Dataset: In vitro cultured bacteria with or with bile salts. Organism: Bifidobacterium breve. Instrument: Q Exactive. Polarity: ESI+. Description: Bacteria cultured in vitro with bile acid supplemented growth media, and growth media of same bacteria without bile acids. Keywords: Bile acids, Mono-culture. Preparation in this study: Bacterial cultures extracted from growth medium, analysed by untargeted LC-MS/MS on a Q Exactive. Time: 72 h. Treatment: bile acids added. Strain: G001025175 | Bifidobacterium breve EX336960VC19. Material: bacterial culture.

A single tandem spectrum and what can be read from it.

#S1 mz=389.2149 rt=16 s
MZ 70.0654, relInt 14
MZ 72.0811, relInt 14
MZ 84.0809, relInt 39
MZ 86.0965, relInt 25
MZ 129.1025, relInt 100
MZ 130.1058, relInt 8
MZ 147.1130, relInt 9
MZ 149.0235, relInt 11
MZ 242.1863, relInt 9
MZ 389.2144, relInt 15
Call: Low-mass fragments fit 147.1130 C6H15N2O2+, 129.1025 C6H13N2O+, 86.0965 C5H12N+, 84.0809 C5H10N+, 72.0811 C4H10N+, 70.0654 C4H8N+. Often a marker: 86.0965 (leucine or isoleucine immonium), 84.0809 (lysine or pipecolate immonium); isomers are possible. No confident formula. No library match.
